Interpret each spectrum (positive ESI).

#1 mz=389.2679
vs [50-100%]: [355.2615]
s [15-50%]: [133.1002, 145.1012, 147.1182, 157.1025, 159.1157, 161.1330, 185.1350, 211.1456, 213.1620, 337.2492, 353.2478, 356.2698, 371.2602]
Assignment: The ion is C24H37O4+. Eluted at 295 s.

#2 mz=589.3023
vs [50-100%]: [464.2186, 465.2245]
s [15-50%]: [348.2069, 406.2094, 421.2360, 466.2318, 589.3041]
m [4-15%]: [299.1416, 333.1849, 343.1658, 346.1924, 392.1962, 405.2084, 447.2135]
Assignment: Ion C33H41N4O6+, likely [M+H]+ of C33H40N4O6; structure open. Class: Tetrapyrroles and derivatives. Eluted at 298 s.
Candidates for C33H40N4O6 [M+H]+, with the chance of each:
- CC=C1C(=CC2=NC(=Cc3[nH]c(CC4NC(=O)C(CC)=C4C)c(C)c3CCC(=O)O)C(CCC(=O)O)=C2C)NC(=O)C1C (in silico) (13%)
- not listed (87%)
Fragment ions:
- 299.1416: C22H19O+
- 333.1849: C23H25O2+
- 343.1658: C19H23N2O4+
- 346.1924: C24H26O2+•
- 348.2069: C22H26N3O+
- 392.1962: C23H26N3O3+
- 405.2084: C29H27NO+•
- 406.2094: C21H30N2O6+•
- 421.2360: C27H33O4+
- 466.2318: C26H32N3O5+
- 589.3041: C33H41N4O6+ (precursor)

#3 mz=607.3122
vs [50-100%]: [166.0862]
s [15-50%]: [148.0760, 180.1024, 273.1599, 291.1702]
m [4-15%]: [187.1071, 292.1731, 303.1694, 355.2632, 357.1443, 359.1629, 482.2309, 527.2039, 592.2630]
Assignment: Ion C33H43N4O7+, likely [M+H]+ of C33H42N4O7; structure open. Class: Tetrapyrroles and derivatives. Eluted at 307 s.
Fragment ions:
- 148.0760: C9H10NO+
- 166.0862: C9H12NO2+
- 180.1024: C10H14NO2+
- 187.1071: C8H15N2O3+
- 273.1599: C16H21N2O2+
- 291.1702: C16H23N2O3+
- 303.1694: C17H23N2O3+
- 355.2632: C24H35O2+
- 357.1443: C19H21N2O5+
- 359.1629: C24H23O3+
- 482.2309: C31H32NO4+

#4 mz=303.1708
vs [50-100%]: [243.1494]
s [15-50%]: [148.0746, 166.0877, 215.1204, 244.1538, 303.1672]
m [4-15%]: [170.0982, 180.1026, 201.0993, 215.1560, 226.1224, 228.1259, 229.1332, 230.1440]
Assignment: Tentatively CCC1=C(C)C(=O)NC1=Cc1[nH]c(C)c(CCC(=O)O)c1C or a related isomer (C17H22N2O3, [M+H]+). Class: Tetrapyrroles and derivatives. A better scan would help confirm this. Eluted at 309 s.
Candidates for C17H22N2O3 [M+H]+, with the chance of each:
- CCC1=C(C)C(=O)NC1=Cc1[nH]c(C)c(CCC(=O)O)c1C (26%)
- CCC1=C(CC)C(=Cc2[nH]cc(CCC(=O)O)c2C)NC1=O (4%)
- CCC1=C(C)C(=O)NC1=Cc1cc(C)c(CCCC(=O)O)[nH]1 (4%)
- not listed (66%)
Fragment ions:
- 148.0746: C9H10NO+
- 226.1224: C15H16NO+
- 229.1332: C14H17N2O+
- 243.1494: C15H19N2O+
- 303.1672: C17H23N2O3+ (precursor)

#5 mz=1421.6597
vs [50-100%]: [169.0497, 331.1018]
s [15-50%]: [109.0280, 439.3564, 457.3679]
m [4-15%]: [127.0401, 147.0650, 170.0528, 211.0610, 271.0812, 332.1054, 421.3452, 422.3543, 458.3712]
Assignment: Small ions: 147.0650 C6H11O4+, 109.0280 C6H5O2+. Eluted at 316 s.

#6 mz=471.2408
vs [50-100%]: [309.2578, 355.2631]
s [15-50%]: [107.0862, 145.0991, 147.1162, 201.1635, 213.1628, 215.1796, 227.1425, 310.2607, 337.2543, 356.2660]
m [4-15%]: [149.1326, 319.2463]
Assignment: Ion C24H39O7S+, likely [M+H]+ of C24H38O7S; structure open. Class: Steroids and steroid derivatives. Eluted at 318 s.
Candidates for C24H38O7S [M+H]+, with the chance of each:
- CC(CCC(=O)O)C1CCC2C3CCC4CC(OS(=O)(=O)O)CCC4(C)C3CC(=O)C12C (in silico) (13%)
- not listed (87%)
Fragment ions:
- 107.0862: C8H11+
- 147.1162: C11H15+
- 149.1326: C11H17+
- 201.1635: C15H21+
- 213.1628: C16H21+
- 215.1796: C16H23+
- 227.1425: C16H19O+
- 309.2578: C23H33+
- 319.2463: C17H35O5+
- 337.2543: C21H37OS+

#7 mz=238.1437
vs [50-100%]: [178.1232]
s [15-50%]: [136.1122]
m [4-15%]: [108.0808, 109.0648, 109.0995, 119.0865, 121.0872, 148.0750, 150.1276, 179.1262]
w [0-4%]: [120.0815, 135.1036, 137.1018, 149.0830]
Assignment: Ion C13H20NO3+, likely [M+H]+ of C13H19NO3; structure open. Eluted at 319 s.
Fragment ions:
- 108.0808: C7H10N+
- 109.0648: C7H9O+
- 136.1122: C9H14N+
- 148.0750: C9H10NO+
- 150.1276: C10H16N+
- 178.1232: C11H16NO+

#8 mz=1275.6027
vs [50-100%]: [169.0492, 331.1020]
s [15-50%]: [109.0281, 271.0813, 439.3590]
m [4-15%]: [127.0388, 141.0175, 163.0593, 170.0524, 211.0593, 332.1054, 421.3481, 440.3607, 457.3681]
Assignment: Likely Soyasaponin Af, CC(=O)OCC1OC(OC2C(O)COC(OC3C(O)C(C)(C)CC4C5=CCC6C7(C)CCC(OC8OC(C(=O)O)C(O)C(O)C8OC8OC(CO)C(O)C(O)C8O)C(C)(CO)C7CCC6(C)C5(C)CCC43C)C2O)C(OC(C)=O)C(OC(C)=O)C1OC(C)=O or a close isomer (C61H94O28, [M+H]+). Class: Organooxygen compounds. Eluted at 322 s.
Candidates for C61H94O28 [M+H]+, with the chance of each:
- Soyasaponin Af, CC(=O)OCC1OC(OC2C(O)COC(OC3C(O)C(C)(C)CC4C5=CCC6C7(C)CCC(OC8OC(C(=O)O)C(O)C(O)C8OC8OC(CO)C(O)C(O)C8O)C(C)(CO)C7CCC6(C)C5(C)CCC43C)C2O)C(OC(C)=O)C(OC(C)=O)C1OC(C)=O (78%)
- not listed (22%)
Fragment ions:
- 109.0281: C6H5O2+
- 127.0388: C6H7O3+
- 141.0175: C6H5O4+
- 163.0593: C6H11O5+
- 169.0492: C8H9O4+
- 211.0593: C10H11O5+
- 271.0813: C12H15O7+
- 331.1020: C14H19O9+
- 457.3681: C30H49O3+

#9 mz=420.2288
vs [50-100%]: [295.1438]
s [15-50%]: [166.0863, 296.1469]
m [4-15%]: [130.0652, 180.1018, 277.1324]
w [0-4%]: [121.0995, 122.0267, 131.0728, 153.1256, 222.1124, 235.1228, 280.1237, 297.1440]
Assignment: Ion formula probably C25H30N3O3+. Eluted at 325 s.
Fragment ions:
- 130.0652: C9H8N+
- 166.0863: C9H12NO2+
- 180.1018: C10H14NO2+
- 277.1324: C18H17N2O+
- 295.1438: C18H19N2O2+

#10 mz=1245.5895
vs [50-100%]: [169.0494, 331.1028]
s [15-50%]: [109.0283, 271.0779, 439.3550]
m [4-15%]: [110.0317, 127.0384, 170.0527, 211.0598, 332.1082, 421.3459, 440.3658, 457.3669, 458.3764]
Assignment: Tentatively Soyasaponin Ah, CC(=O)OCC1OC(OC2C(O)COC(OC3C(O)C(C)(C)CC4C5=CCC6C7(C)CCC(OC8OC(C(=O)O)C(O)C(O)C8OC8OCC(O)C(O)C8O)C(C)(CO)C7CCC6(C)C5(C)CCC43C)C2O)C(OC(C)=O)C(OC(C)=O)C1OC(C)=O or a related isomer (C60H92O27, [M+H]+). Class: Prenol lipids. Eluted at 325 s.
Candidates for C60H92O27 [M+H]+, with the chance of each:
- Soyasaponin Ah, CC(=O)OCC1OC(OC2C(O)COC(OC3C(O)C(C)(C)CC4C5=CCC6C7(C)CCC(OC8OC(C(=O)O)C(O)C(O)C8OC8OCC(O)C(O)C8O)C(C)(CO)C7CCC6(C)C5(C)CCC43C)C2O)C(OC(C)=O)C(OC(C)=O)C1OC(C)=O (69%)
- not listed (31%)
Fragment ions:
- 109.0283: C6H5O2+
- 127.0384: C6H7O3+
- 169.0494: C8H9O4+
- 211.0598: C10H11O5+
- 331.1028: C14H19O9+
- 421.3459: C30H45O+
- 439.3550: C30H47O2+
- 457.3669: C30H49O3+

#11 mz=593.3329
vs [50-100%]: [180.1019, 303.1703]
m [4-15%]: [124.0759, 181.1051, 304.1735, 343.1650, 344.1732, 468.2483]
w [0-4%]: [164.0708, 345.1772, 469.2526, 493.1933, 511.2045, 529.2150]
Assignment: [M+H]+ of C33H44N4O6; best candidate, uncertain: Urobilinogen, CCC1=C(C)C(Cc2[nH]c(Cc3[nH]c(CC4NC(=O)C(C)=C4CC)c(C)c3CCC(=O)O)c(CCC(=O)O)c2C)NC1=O. Class: Tetrapyrroles and derivatives. Eluted at 337 s.
Candidates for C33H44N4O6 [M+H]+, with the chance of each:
- Urobilinogen, CCC1=C(C)C(Cc2[nH]c(Cc3[nH]c(CC4NC(=O)C(C)=C4CC)c(C)c3CCC(=O)O)c(CCC(=O)O)c2C)NC1=O (65%)
- CCC1=C(C)C(Cc2[nH]c(Cc3[nH]c(CC4NC(=O)C(CC)=C4C)c(C)c3CCC(=O)O)c(CCC(=O)O)c2C)NC1=O (6%)
- not listed (29%)
Fragment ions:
- 124.0759: C7H10NO+
- 180.1019: C10H14NO2+
- 303.1703: C17H23N2O3+
- 343.1650: C19H23N2O4+
- 344.1732: C19H24N2O4+•
- 468.2483: C26H34N3O5+

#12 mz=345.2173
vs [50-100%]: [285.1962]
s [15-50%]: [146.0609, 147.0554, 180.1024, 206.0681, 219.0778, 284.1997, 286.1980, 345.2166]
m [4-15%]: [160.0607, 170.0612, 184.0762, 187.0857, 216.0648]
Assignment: Ion C20H29N2O3+, likely [M+H]+ of C20H28N2O3; structure open. A better scan would help confirm this. Eluted at 340 s.
Fragment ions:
- 147.0554: C8H7N2O+
- 180.1024: C10H14NO2+
- 184.0762: C12H10NO+
- 187.0857: C11H11N2O+
- 206.0681: C10H10N2O3+•
- 216.0648: C12H10NO3+
- 284.1997: C19H26NO+
- 285.1962: C18H25N2O+
- 345.2166: C20H29N2O3+ (precursor)

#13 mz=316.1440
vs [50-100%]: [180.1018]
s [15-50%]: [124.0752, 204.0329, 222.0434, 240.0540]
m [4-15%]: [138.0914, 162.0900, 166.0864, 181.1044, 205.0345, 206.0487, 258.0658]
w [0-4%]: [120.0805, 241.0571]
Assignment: Reads as calcium adduct ion (CaC13H26NO5+). Eluted at 342 s.

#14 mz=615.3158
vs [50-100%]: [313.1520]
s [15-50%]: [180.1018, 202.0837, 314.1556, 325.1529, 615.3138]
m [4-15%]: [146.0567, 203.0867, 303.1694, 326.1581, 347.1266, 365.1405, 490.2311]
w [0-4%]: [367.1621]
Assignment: [M+Na]+ of C33H44N4O6; best candidate, uncertain: Urobilinogen, CCC1=C(C)C(Cc2[nH]c(Cc3[nH]c(CC4NC(=O)C(C)=C4CC)c(C)c3CCC(=O)O)c(CCC(=O)O)c2C)NC1=O. Class: Tetrapyrroles and derivatives. Eluted at 342 s.
Candidates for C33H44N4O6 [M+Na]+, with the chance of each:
- Urobilinogen, CCC1=C(C)C(Cc2[nH]c(Cc3[nH]c(CC4NC(=O)C(C)=C4CC)c(C)c3CCC(=O)O)c(CCC(=O)O)c2C)NC1=O (55%)
- CCC1=C(C)C(Cc2[nH]c(Cc3[nH]c(CC4NC(=O)C(CC)=C4C)c(C)c3CCC(=O)O)c(CCC(=O)O)c2C)NC1=O (16%)
- not listed (29%)
Fragment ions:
- 180.1018: C10H14NO2+
- 202.0837: C10H13NNaO2+
- 303.1694: C17H23N2O3+
- 313.1520: C16H22N2NaO3+
- 347.1266: C22H19O4+
- 615.3138: C33H44N4NaO6+ (precursor)

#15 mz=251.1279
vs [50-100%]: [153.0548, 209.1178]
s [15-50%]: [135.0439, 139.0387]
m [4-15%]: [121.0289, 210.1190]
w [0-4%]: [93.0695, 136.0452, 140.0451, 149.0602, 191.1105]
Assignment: Ion C14H19O4+, likely [M+H]+ of C14H18O4; structure open. Eluted at 347 s.
Fragment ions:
- 121.0289: C7H5O2+
- 135.0439: C8H7O2+
- 139.0387: C7H7O3+
- 153.0548: C8H9O3+
- 209.1178: C12H17O3+

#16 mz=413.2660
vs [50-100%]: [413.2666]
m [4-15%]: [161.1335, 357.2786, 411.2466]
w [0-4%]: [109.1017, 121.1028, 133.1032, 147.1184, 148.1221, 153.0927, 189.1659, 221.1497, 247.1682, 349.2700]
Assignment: Ion C24H38NaO4+, likely [M+Na]+ of C24H38O4; structure open. Eluted at 349 s.

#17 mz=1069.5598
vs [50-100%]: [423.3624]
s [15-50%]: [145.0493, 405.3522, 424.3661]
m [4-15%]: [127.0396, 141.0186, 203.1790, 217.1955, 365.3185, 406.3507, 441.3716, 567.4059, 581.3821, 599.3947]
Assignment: Likely Soyasaponin bg, CC1=C(O)C(=O)CC(OC2CC(C)(C)CC3C4=CCC5C6(C)CCC(OC7OC(C(=O)O)C(O)C(O)C7OC7OC(CO)C(O)C(O)C7OC7OC(C)C(O)C(O)C7O)C(C)(CO)C6CCC5(C)C4(C)CCC23C)O1 or a close isomer (C54H84O21, [M+H]+). Eluted at 353 s.
Candidates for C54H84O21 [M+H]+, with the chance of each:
- Soyasaponin bg, CC1=C(O)C(=O)CC(OC2CC(C)(C)CC3C4=CCC5C6(C)CCC(OC7OC(C(=O)O)C(O)C(O)C7OC7OC(CO)C(O)C(O)C7OC7OC(C)C(O)C(O)C7O)C(C)(CO)C6CCC5(C)C4(C)CCC23C)O1 (72%)
- not listed (28%)
Fragment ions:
- 127.0396: C6H7O3+
- 141.0186: C6H5O4+
- 145.0493: C6H9O4+
- 203.1790: C15H23+
- 217.1955: C16H25+
- 365.3185: C27H41+
- 405.3522: C30H45+
- 423.3624: C30H47O+
- 441.3716: C30H49O2+
- 599.3947: C36H55O7+

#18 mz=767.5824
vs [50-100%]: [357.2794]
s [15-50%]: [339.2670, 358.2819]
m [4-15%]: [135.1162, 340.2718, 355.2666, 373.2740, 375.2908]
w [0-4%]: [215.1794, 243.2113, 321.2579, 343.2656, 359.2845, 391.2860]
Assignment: Tentatively CC(CCC(=O)OC1CCC2(C)C(CCC3C2CC(O)C2(C)C(C(C)CCC(=O)O)CCC32)C1)C1CCC2C3CCC4CC(O)CCC4(C)C3CC(O)C12C or a related isomer (C48H78O7, [M+H]+). Class: Steroids and steroid derivatives. Eluted at 357 s.
Candidates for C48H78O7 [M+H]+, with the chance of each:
- CC(CCC(=O)OC1CCC2(C)C(C1)CC(O)C1C2CCC2(C)C(C(C)CCC(=O)O)CCC12)C1CCC2C3C(O)CC4CC(O)CCC4(C)C3CCC12C (12%)
- CC(CCC(=O)OC1CCC2(C)C(CCC3C2CC(O)C2(C)C(C(C)CCC(=O)O)CCC32)C1)C1CCC2C3CCC4CC(O)CCC4(C)C3CC(O)C12C (8%)
- CC(CCC(=O)O)C1CCC2C3C(O)CC4CC(OC(=O)CCC(C)C5CCC6C7CCC8CC(O)CCC8(C)C7CC(O)C56C)CCC4(C)C3CCC12C (3%)
- CC(CCC(=O)OC1CCC2(C)C(C1)CC(O)C1C2CCC2(C)C(C(C)CCC(=O)O)CCC12)C1CCC2C3CC(O)C4CC(O)CCC4(C)C3CCC12C (3%)
- CC(CCC(=O)OC1CC2CC(O)CCC2(C)C2CCC3(C)C(C(C)CCC(=O)O)CCC3C12)C1CCC2C3C(O)CC4CC(O)CCC4(C)C3CCC12C (3%)
- not listed (71%)
Fragment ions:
- 135.1162: C10H15+
- 339.2670: C24H35O+
- 357.2794: C24H37O2+
- 373.2740: C24H37O3+

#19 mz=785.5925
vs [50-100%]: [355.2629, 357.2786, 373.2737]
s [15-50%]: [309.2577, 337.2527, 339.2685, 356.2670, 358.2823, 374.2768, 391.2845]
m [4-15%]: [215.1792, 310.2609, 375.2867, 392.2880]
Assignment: Ion formula probably C48H81O8+. Eluted at 358 s.
Fragment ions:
- 215.1792: C16H23+
- 309.2577: C23H33+
- 337.2527: C24H33O+
- 339.2685: C24H35O+
- 355.2629: C24H35O2+
- 357.2786: C24H37O2+
- 373.2737: C24H37O3+
- 391.2845: C24H39O4+

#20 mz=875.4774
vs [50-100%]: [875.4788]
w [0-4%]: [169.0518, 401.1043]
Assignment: The ion is C45H72NaO15+. Another ion of the same compound would help confirm this. Eluted at 364 s.

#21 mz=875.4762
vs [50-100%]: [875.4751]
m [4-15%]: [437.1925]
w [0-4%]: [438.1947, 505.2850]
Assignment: Ion C45H72NaO15+, likely [M+Na]+ of C45H72O15; structure open. Another ion of the same compound would help confirm this. Eluted at 365 s.
Fragment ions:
- 437.1925: C24H30NaO6+
- 505.2850: C21H45O13+
- 875.4751: C45H72NaO15+ (precursor)

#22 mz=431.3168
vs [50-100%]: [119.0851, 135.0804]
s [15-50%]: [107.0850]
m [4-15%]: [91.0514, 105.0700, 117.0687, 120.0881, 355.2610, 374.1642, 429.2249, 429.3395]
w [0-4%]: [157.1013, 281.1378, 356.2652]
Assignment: Ion C27H43O4+, likely [M+H]+ of C27H42O4; structure open. Eluted at 367 s.
Fragment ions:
- 105.0700: C8H9+
- 107.0850: C8H11+
- 117.0687: C9H9+
- 119.0851: C9H11+
- 135.0804: C9H11O+
- 355.2610: C24H35O2+

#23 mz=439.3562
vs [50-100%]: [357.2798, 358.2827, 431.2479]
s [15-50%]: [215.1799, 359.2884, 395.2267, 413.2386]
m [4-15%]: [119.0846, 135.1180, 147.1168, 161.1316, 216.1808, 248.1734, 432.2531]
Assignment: Small ions: 161.1316 C12H17+, 147.1168 C11H15+. Eluted at 377 s.

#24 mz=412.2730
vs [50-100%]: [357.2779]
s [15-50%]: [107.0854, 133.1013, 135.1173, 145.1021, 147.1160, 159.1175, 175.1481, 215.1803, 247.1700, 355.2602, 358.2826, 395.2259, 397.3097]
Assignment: Small ions: 147.1160 C11H15+, 135.1173 C10H15+, 133.1013 C10H13+, 107.0854 C8H11+. Eluted at 381 s.

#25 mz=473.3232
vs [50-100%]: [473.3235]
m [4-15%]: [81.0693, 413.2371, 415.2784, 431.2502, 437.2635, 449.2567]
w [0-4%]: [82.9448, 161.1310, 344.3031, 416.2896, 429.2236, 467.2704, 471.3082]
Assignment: Ion formula probably C27H46NaO5+. Eluted at 385 s.

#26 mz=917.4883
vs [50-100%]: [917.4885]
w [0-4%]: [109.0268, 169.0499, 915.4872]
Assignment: Ion formula probably C47H74NaO16+. A better scan would help confirm this. Eluted at 388 s.

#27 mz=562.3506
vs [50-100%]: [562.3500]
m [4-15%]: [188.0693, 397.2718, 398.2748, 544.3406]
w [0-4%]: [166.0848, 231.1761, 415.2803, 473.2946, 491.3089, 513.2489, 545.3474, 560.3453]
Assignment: Likely Phenylalanine conjugated chenodeoxycholic acid, CC(CCC(=O)NC(Cc1ccccc1)C(=O)O)C1CCC2C3C(O)CC4CC(O)CCC4(C)C3CCC12C or a close isomer (C33H49NO5, [M+Na]+). Class: Steroids and steroid derivatives. A better scan would help confirm this. Eluted at 395 s.
Fragment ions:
- 188.0693: C11H10NO2+
- 415.2803: C24H40NaO4+
- 544.3406: C33H47NNaO4+
- 545.3474: C33H48NNaO4+•

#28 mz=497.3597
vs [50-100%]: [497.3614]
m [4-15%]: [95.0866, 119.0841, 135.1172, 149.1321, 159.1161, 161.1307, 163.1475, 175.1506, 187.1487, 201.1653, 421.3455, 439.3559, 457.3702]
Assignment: Small ions: 163.1475 C12H19+, 159.1161 C12H15+, 149.1321 C11H17+, 135.1172 C10H15+. Eluted at 402 s.

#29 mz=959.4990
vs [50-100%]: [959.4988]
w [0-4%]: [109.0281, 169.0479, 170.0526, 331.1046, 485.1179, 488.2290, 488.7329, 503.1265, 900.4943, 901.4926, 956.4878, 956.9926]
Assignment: The ion is C49H76NaO17+. Another ion of the same compound would help confirm this. Eluted at 412 s.

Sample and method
Species: Acinonyx jubatus
Acquired on: maXis
This injection: time: Pre-transition; material: feces; treatment: diet change to new meat diet; health: healthy; method: C18 positive ESI maXis
Title: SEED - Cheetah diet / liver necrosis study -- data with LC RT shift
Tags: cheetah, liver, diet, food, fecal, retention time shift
